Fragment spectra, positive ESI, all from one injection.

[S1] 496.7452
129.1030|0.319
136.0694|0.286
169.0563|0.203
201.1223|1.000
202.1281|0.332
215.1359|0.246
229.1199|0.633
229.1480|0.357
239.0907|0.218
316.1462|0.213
Small ions: 129.1030 C6H13N2O+. Eluted at 3.6 min.

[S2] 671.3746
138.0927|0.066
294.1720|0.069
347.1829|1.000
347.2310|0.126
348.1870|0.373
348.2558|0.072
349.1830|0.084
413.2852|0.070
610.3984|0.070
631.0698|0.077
Ion formula probably C36H56NaO10+. Confidence 0.59. Eluted at 6.6 min.
Annotated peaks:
347.2310 C23H32NaO+

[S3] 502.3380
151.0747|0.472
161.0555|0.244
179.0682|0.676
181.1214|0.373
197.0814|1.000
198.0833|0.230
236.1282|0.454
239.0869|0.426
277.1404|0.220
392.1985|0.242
Unassigned. Eluted at 8.6 min.

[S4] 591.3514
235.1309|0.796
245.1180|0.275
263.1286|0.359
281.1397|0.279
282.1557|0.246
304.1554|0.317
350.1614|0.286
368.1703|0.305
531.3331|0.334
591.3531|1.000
Unassigned. Eluted at 9.0 min.

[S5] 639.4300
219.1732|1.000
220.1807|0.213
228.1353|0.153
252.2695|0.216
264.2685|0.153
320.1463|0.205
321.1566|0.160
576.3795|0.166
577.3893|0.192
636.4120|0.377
Not annotated. Eluted at 9.1 min.

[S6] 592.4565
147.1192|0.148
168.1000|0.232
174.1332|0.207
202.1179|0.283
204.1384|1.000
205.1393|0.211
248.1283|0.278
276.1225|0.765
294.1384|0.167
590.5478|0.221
Small ions: 174.1332 C6H16N5O+. Eluted at 10.5 min.

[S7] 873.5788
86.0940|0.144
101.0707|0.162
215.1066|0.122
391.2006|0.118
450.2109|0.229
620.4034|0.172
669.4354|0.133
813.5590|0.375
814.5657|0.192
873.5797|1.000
Mass differences fit C2H4O2 to 813.5590. Small ions: 101.0707 C4H9N2O+. Eluted at 10.6 min.

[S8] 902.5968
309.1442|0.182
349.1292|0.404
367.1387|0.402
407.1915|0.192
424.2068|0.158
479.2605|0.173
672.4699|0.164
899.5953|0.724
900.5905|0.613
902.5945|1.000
No confident match or formula. Eluted at 10.7 min.

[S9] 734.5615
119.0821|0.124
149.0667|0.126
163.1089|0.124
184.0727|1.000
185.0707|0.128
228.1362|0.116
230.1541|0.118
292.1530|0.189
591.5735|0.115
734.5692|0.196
No annotation. Eluted at 11.7 min.

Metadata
Species named by the depositors: Homo sapiens
Instrument: maXis
Preparation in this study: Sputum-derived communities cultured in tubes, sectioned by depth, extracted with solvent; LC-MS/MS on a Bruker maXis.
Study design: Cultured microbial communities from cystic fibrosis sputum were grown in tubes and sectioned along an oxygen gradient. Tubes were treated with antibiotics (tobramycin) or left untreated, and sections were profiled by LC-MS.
Run details: material: sputum culture section; treatment: tobramycin
Data set: 3D WinCF Tubes
